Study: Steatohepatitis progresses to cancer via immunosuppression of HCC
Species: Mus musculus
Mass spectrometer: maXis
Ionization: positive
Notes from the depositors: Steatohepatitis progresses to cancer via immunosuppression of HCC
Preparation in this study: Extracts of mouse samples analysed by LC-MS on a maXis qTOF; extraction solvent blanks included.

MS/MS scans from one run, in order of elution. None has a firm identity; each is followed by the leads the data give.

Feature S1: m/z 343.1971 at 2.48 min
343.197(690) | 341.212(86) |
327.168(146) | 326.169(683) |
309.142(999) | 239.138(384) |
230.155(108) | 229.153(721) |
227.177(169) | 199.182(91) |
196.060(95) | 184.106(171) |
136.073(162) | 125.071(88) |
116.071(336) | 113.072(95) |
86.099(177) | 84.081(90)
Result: Ion C15H27N4O5+, likely [M+H]+ of C15H26N4O5; structure open.

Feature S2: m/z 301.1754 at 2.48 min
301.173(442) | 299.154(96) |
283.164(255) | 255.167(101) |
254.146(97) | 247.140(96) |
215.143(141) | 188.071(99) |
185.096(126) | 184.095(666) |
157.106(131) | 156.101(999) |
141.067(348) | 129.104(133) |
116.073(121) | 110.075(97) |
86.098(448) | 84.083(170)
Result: Ion formula probably C14H25N2O5+.

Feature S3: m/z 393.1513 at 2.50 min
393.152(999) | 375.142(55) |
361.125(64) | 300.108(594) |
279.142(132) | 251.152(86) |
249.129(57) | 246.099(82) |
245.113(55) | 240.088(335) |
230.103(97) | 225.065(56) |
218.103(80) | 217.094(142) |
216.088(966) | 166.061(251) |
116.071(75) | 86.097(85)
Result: [M+H]+ of C16H20N6O6; best candidate, uncertain: COC(=O)NC(C(=O)OC)C(O)Cc1c(C)nc2n(C)c3nc[nH]c3c(=O)n12.
Annotated peaks: 86.097 C5H12N+ | 116.071 C5H10NO2+ | 166.061 C7H8N3O2+ | 225.065 C13H9N2O2+ | 245.113 C10H17N2O5+ | 246.099 C11H12N5O2+ | 300.108 C14H14N5O3+ (loss of C2H7NO3) | 361.125 C15H17N6O5+ (loss of CH4O) | 375.142 C16H19N6O5+ (loss of H2O) | 393.152 C16H21N6O6+ precursor
Structure candidates for C16H20N6O6 [M+H]+, most likely first: COC(=O)NC(C(=O)OC)C(O)Cc1c(C)nc2n(C)c3nc[nH]c3c(=O)n12: 0.62 | COC(=O)NC(CC(O)c1c(C)nc2n(C)c3nc[nH]c3c(=O)n12)C(=O)OC (in silico): 0.03 | something else: 0.35

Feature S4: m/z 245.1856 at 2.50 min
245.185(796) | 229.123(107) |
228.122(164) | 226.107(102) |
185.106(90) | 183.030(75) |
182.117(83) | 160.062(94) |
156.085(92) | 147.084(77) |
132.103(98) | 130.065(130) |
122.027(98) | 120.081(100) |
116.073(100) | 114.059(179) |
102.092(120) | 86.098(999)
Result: Ion formula probably C12H25N2O3+.

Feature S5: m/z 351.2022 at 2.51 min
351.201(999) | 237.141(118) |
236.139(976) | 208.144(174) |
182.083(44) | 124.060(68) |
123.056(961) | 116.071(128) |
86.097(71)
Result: Ion C17H27N4O4+, likely [M+H]+ of C17H26N4O4; structure open. Likely class: Carboxylic acids and derivatives.
Annotated peaks: 86.097 C5H12N+ | 116.071 C5H10NO2+ | 123.056 C6H7N2O+ | 208.144 C11H18N3O+ | 236.139 C12H18N3O2+ | 351.201 C17H27N4O4+ precursor

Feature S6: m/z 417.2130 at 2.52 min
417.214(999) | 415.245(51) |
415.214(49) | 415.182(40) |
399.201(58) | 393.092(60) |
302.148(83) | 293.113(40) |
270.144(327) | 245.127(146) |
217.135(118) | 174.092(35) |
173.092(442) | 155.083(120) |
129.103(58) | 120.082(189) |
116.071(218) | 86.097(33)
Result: Likely NC(Cc1ccccc1)C(=O)N1CCCC1C(=O)NCC(=O)N1CCCC1C(=O)O or a close isomer (C21H28N4O5, [M+H]+). Likely class: Polypeptides.
Annotated peaks: 86.097 C5H12N+ | 116.071 C5H10NO2+ | 129.103 C6H13N2O+ | 173.092 C7H13N2O3+ | 174.092 C11H12NO+ | 217.135 C13H17N2O+ | 270.144 C12H20N3O4+ | 293.113 C14H17N2O5+ | 417.214 C21H29N4O5+ precursor
Structure candidates for C21H28N4O5 [M+H]+, most likely first: NC(Cc1ccccc1)C(=O)N1CCCC1C(=O)NCC(=O)N1CCCC1C(=O)O: 0.71 | something else: 0.29

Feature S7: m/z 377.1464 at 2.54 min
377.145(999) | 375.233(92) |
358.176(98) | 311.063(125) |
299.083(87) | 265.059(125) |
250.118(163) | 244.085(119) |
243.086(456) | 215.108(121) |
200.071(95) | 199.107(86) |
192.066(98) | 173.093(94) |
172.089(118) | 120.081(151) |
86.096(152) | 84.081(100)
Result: [M+H]+ of C17H20N4O6; best candidate, uncertain: Riboflavin, Cc1cc2nc3c(=O)[nH]c(=O)nc-3n(CC(O)C(O)C(O)CO)c2cc1C. Likely class: Pteridines and derivatives.
Annotated peaks: 84.081 C5H10N+ | 86.096 C5H12N+ | 120.081 C8H10N+ | 172.089 C12H12O+• | 173.093 C7H13N2O3+ | 192.066 C10H10NO3+ | 200.071 C12H10NO2+ | 215.108 C14H15O2+ | 243.086 C11H15O6+ | 244.085 C13H12N2O3+• | 250.118 C12H16N3O3+ | 265.059 C12H11NO6+• | 377.145 C17H21N4O6+ precursor
Structure candidates for C17H20N4O6 [M+H]+, most likely first: Riboflavin, Cc1cc2nc3c(=O)[nH]c(=O)nc-3n(CC(O)C(O)C(O)CO)c2cc1C: 0.58 | something else: 0.42

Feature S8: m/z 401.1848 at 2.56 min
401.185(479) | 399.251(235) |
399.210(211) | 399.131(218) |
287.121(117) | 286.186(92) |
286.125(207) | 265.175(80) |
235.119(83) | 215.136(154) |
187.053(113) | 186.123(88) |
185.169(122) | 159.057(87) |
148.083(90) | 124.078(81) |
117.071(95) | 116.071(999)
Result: By mass alone: 116.071 C5H10NO2+.

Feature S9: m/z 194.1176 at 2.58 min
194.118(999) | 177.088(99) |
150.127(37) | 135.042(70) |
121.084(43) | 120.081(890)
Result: Ion C11H16NO2+, likely [M+H]+ of C11H15NO2; structure open. A better scan would help confirm this.
Annotated peaks: 120.081 C8H10N+ (loss of C3H6O2) | 150.127 C10H16N+ (loss of CO2) | 194.118 C11H16NO2+ precursor
Structure candidates, most likely first: Ethyl L-phenylalanate, CCOC(=O)C(N)Cc1ccccc1 as [M+H]+: 0.18 | COCC1=CCN2CCC(OC(C)=O)C12 as [M+H-H2O]+: 0.03 | something else: 0.79

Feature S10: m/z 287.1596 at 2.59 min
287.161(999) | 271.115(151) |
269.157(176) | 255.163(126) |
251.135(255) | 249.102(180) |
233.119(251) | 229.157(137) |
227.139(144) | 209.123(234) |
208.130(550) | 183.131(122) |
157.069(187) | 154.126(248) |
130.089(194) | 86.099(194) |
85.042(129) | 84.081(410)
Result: Losses from the precursor: C2H4O2 to 227.139, C8H13NO5 to 84.081. By mass alone: 84.081 C5H10N+. Possible markers: 84.081 (lysine or pipecolate immonium).

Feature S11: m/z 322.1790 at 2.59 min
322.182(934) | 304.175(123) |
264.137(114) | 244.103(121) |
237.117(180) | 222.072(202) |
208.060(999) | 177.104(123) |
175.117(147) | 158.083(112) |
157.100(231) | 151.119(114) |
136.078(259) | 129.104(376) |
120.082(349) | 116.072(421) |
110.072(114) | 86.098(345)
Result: By mass alone: 120.082 C8H10N+, 116.072 C5H10NO2+. Possible markers: 120.082 (phenylalanine immonium).

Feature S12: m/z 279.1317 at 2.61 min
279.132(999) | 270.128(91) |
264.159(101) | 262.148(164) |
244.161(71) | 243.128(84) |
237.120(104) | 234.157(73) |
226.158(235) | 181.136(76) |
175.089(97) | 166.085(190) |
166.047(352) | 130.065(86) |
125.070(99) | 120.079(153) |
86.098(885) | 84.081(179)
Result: Losses from the precursor: C2H2O to 237.120. By mass alone: 130.065 C9H8N+, 84.081 C5H10N+. Possible markers: 84.081 (lysine or pipecolate immonium).

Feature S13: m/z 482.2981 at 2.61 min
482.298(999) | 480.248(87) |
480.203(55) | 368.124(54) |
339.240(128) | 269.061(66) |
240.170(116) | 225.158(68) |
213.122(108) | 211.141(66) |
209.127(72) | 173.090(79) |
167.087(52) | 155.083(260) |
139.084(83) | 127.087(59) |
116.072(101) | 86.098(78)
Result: Composition C23H40N5O6+; not identified further. A better scan would help confirm this.

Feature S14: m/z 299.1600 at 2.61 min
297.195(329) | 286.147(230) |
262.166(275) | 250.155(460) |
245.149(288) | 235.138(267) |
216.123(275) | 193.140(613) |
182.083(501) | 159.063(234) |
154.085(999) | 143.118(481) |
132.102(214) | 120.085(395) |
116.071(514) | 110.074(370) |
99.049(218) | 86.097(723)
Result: Ion formula probably C14H23N2O5+. May be an in-source fragment.

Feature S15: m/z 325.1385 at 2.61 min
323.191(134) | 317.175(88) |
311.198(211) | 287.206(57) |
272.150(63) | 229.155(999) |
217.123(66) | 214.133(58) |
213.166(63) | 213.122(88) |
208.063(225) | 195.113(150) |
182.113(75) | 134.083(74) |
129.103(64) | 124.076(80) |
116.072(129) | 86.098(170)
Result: Candidate ion formulas, none certain: C15H21N2O6+ 0.66. The first would be C15H20N2O6 as [M+H]+. Under C15H21N2O6+: peaks explained: 217.123 C14H17O2+, 213.122 C10H17N2O3+, 195.113 C10H15N2O2+, 129.103 C6H13N2O+, 124.076 C7H10NO+.

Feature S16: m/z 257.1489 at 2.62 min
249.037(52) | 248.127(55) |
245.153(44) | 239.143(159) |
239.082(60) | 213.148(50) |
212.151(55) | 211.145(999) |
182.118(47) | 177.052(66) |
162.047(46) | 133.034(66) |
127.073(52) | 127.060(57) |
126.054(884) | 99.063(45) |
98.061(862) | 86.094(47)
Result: Ion C12H21N2O4+, likely [M+H]+ of C12H20N2O4; structure open. Likely class: Carboxylic acids and derivatives. A better scan would help confirm this.
Annotated peaks: 126.054 C6H8NO2+ | 182.118 C10H16NO2+ (loss of C2H5NO2) | 211.145 C11H19N2O2+ (loss of CH2O2)
Structure candidates for C12H20N2O4 [M+H]+, most likely first: CCC(C)C(NC(=O)CN1CCCC1=O)C(=O)O: 0.31 | CCC(C)C(NC(=O)C1CCCN1C=O)C(=O)O (in silico): 0.07 | CCC(C)C(NC(=O)C1CCC(=O)N1C)C(=O)O: 0.04 | something else: 0.58

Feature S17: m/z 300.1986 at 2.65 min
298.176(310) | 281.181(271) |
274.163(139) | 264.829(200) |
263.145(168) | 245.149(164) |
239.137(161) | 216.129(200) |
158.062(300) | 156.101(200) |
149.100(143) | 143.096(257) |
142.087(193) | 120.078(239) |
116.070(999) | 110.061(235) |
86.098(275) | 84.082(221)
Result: By mass alone: 142.087 C7H12NO2+, 116.070 C5H10NO2+, 110.061 C6H8NO+.

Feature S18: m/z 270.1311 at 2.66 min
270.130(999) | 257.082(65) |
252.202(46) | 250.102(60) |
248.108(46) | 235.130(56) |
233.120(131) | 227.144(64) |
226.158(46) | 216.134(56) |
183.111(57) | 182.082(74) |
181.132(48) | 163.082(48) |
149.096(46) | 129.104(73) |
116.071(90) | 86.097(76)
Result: Composition C11H21NNaO5+; not identified further. This ion alone may not settle the call.

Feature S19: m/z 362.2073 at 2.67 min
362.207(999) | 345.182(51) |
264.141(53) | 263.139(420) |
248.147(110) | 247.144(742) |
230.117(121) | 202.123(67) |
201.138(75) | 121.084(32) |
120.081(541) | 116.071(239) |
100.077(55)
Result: Tentatively Val-Phe-Pro, CC(C)C(N)C(=O)NC(Cc1ccccc1)C(=O)N1CCCC1C(=O)O or a related isomer (C19H27N3O4, [M+H]+). Likely class: Carboxylic acids and derivatives.
Annotated peaks: 116.071 C5H10NO2+ | 120.081 C8H10N+ | 201.138 C13H17N2+ | 202.123 C13H16NO+ | 230.117 C14H16NO2+ | 247.144 C14H19N2O2+ | 263.139 C14H19N2O3+ (loss of C5H9NO) | 345.182 C19H25N2O4+ (loss of NH3) | 362.207 C19H28N3O4+ precursor

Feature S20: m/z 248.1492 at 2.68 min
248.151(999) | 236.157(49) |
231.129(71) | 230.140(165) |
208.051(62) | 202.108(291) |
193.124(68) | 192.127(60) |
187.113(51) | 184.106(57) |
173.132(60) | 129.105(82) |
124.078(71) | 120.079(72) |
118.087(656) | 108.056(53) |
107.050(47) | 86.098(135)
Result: Losses from the precursor: H2O to 230.140, C2H6O to 202.108. Candidate ion formulas, none certain: C11H22NO5+ 0.77. The first would be C11H21NO5 as [M+H]+. Under C11H22NO5+: fragments: 230.140 C11H20NO4+, 202.108 C9H16NO4+, 118.087 C5H12NO2+, 107.050 C7H7O+.

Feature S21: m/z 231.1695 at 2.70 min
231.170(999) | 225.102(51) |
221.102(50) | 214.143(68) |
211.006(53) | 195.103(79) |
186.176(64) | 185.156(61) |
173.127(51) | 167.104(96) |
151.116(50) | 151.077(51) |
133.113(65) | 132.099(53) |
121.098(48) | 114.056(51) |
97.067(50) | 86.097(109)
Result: Ion formula probably C11H23N2O3+. A better scan would help confirm this.

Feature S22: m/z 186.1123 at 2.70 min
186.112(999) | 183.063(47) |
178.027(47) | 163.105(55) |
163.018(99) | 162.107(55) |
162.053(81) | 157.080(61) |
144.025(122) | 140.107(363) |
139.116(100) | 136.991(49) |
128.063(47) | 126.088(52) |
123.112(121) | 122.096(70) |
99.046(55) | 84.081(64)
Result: Ion C9H16NO3+, likely [M+H]+ of C9H15NO3; structure open.

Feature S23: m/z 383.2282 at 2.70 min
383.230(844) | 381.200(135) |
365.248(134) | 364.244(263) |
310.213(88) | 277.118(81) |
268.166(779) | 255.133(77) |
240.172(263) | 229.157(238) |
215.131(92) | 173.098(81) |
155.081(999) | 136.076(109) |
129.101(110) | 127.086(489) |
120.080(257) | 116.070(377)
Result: Ion C18H31N4O5+, likely [M+H]+ of C18H30N4O5; structure open.
Annotated peaks: 116.070 C5H10NO2+ | 120.080 C8H10N+ | 127.086 C6H11N2O+ | 136.076 C8H10NO+ | 155.081 C7H11N2O2+ | 229.157 C14H19N3+• | 255.133 C12H19N2O4+ | 268.166 C13H22N3O3+ | 310.213 C16H28N3O3+ (loss of C2H3NO2) | 383.230 C18H31N4O5+ precursor
Structure candidates for C18H30N4O5 [M+H]+, most likely first: CCC(C)C(NC(=O)C1CCCN1C(=O)CN)C(=O)N1CCCC1C(=O)O: 0.17 | CC(C)CC(NC(=O)C1CCCN1C(=O)CN)C(=O)N1CCCC1C(=O)O (in silico): 0.04 | something else: 0.79

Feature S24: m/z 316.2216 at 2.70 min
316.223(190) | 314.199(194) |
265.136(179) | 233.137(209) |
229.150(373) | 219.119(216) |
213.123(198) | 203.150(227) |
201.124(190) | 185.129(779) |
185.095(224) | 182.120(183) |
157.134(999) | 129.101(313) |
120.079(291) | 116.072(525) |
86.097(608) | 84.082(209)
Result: Composition C15H30N3O4+; not identified further. A better scan would help confirm this.

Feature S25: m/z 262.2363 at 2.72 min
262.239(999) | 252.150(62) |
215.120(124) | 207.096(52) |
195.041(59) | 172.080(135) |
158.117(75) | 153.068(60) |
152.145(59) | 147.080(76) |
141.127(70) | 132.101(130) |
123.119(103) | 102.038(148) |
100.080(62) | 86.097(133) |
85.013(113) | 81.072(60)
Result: Ion formula probably C14H32NO3+. A better scan would help confirm this.
